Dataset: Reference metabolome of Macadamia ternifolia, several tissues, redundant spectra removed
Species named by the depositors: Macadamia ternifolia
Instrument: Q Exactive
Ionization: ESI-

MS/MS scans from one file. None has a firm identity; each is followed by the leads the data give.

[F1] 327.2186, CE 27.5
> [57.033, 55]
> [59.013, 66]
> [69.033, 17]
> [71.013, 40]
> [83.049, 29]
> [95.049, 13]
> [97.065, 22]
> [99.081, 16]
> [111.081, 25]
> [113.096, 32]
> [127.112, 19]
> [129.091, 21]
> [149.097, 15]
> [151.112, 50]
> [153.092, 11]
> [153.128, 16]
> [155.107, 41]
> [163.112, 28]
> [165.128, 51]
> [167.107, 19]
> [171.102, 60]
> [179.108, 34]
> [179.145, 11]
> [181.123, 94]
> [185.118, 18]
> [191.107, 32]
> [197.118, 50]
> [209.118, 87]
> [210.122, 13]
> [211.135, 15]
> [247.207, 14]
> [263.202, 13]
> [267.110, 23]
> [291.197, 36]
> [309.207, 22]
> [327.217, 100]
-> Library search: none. Formula: undetermined. Losses from the precursor: CH2O2 + H2O to 263.202. Small ions: 149.097 C10H13O-.

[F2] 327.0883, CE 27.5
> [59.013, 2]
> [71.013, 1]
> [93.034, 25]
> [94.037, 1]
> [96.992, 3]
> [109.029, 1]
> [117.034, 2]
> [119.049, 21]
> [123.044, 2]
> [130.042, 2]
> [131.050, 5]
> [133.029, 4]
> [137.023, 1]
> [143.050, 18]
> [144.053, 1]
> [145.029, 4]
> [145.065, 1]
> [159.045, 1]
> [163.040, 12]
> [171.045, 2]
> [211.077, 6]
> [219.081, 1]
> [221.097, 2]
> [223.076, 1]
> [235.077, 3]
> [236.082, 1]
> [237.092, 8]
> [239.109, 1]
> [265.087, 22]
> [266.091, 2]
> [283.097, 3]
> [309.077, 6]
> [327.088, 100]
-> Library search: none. Candidate ion formulas, none certain: C11H15N6O4S-, score 0.22. Small ions: 130.042 C7H4N3-.

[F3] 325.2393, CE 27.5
> [57.033, 1]
> [59.013, 4]
> [71.013, 1]
> [72.974, 1]
> [83.049, 1]
> [125.096, 1]
> [127.076, 1]
> [127.112, 1]
> [139.112, 1]
> [153.092, 1] (C9H13O2-)
> [156.061, 2]
> [163.113, 1] (C11H15O-)
> [165.128, 2] (C11H17O-)
> [167.108, 1] (C10H15O2-)
> [171.102, 2] (C9H15O3-)
> [181.123, 2] (C11H17O2-)
> [182.077, 1]
> [183.012, 2]
> [185.118, 1] (C10H17O3-)
> [193.123, 1] (C12H17O2-)
> [195.139, 1] (C12H19O2-)
> [197.027, 3]
> [197.117, 1]
> [209.119, 4] (C12H17O3-)
> [215.111, 2]
> [247.206, 1]
> [249.222, 2] (C17H29O- (C2H4O3 lost))
> [265.218, 1] (C17H29O2- (C2H4O2 lost))
> [291.198, 8] (C18H27O3- (CH6O lost))
> [293.213, 9] (C18H29O3- (CH4O lost))
> [294.214, 1]
> [307.193, 5]
> [307.226, 1]
> [309.210, 1]
> [310.215, 4] (C18H30O4-•)
> [325.239, 100] (C19H33O4- precursor)
-> Best ion formula, uncertain: C19H33O4-. Confidence 0.89.
